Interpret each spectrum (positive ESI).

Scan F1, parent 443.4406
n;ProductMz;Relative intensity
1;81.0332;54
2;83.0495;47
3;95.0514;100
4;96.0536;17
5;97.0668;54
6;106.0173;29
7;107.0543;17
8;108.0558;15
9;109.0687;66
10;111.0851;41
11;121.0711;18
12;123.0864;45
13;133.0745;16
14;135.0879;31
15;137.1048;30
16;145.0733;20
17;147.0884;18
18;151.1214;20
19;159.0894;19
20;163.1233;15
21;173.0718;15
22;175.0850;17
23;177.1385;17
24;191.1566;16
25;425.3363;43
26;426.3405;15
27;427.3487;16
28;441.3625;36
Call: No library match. No formula scored well. By mass alone: 163.1233 C10H15N2+, 108.0558 C5H6N3+, 83.0495 C5H7O+, 81.0332 C5H5O+. RT = 389 s

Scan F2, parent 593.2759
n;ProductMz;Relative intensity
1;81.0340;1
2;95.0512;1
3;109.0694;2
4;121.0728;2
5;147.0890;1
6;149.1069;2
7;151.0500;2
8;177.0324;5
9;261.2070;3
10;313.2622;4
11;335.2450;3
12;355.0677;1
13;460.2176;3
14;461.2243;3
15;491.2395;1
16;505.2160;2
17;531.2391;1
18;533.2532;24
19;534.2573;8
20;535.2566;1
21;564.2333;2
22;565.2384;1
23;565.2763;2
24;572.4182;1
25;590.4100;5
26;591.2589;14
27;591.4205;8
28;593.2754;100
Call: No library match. No formula scored well. Precursor loses C2H4O2 to 533.2532. By mass alone: 149.1069 C9H13N2+. RT = 393 s

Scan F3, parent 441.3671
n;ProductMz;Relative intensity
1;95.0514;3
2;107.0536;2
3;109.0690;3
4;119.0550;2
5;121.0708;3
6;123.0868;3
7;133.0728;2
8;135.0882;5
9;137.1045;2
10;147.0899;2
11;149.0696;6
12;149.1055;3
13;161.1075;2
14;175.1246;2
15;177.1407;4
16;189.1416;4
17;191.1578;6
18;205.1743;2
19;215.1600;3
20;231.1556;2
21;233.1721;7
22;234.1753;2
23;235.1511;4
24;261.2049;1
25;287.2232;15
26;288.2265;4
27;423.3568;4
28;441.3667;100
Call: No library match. No formula scored well. Precursor loses H2O to 423.3568. By mass alone: 161.1075 C10H13N2+. RT = 393 s

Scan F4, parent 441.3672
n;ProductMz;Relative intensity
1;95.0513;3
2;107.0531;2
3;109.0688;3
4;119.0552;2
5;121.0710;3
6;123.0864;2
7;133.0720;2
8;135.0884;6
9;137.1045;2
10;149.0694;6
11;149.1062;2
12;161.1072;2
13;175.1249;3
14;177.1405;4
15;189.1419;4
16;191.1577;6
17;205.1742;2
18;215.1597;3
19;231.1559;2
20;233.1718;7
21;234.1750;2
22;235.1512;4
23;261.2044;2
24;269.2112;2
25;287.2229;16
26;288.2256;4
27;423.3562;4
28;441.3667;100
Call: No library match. No formula scored well. Precursor loses H2O to 423.3562. By mass alone: 161.1072 C10H13N2+. RT = 395 s

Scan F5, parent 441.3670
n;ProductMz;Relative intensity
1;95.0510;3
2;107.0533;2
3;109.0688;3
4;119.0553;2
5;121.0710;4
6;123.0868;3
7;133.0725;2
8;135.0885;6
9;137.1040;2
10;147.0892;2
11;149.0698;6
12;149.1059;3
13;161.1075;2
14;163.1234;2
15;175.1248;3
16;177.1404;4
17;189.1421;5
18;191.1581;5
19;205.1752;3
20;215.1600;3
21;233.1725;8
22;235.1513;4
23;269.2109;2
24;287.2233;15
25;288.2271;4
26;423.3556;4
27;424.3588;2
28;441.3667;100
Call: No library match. No formula scored well. Precursor loses H2O to 423.3556. By mass alone: 163.1234 C10H15N2+, 161.1075 C10H13N2+. RT = 397 s

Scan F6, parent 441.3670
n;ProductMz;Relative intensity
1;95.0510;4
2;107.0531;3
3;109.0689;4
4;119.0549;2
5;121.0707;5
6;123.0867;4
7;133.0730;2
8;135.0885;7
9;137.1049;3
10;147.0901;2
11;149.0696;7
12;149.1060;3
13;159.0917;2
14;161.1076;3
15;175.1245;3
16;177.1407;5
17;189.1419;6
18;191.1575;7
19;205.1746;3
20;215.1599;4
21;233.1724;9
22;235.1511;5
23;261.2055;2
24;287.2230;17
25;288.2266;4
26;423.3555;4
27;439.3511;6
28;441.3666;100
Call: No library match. No formula scored well. Precursor loses H2O to 423.3555. By mass alone: 161.1076 C10H13N2+, 159.0917 C10H11N2+. RT = 398 s

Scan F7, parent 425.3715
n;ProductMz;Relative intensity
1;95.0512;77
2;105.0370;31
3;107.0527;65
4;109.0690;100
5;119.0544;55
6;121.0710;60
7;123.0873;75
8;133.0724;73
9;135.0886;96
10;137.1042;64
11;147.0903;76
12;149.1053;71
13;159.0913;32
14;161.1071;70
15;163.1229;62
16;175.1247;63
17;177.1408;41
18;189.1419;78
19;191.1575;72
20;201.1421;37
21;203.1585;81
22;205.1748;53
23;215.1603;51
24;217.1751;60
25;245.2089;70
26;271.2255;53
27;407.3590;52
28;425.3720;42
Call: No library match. No formula scored well. Precursor loses H2O to 407.3590. By mass alone: 163.1229 C10H15N2+, 161.1071 C10H13N2+, 159.0913 C10H11N2+. RT = 399 s

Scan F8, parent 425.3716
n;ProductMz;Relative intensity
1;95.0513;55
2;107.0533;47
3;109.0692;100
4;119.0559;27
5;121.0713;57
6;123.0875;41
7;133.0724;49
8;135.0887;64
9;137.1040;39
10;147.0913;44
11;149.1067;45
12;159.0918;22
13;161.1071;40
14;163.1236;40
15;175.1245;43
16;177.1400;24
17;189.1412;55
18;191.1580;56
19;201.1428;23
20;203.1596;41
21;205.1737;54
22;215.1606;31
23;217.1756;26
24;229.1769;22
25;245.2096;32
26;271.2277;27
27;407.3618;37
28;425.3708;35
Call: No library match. No formula scored well. By mass alone: 161.1071 C10H13N2+, 159.0918 C10H11N2+, 147.0913 C9H11N2+. RT = 400 s

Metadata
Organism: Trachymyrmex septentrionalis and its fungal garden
Instrument: impact HD
Study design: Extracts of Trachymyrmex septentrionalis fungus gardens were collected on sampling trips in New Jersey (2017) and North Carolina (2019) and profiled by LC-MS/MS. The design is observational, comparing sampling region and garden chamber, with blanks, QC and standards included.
This injection: material: fungus garden; extract: dichloromethane:methanol 2:1; latitude and longitude as deposited: 35.86 N, 78.76 W
Study: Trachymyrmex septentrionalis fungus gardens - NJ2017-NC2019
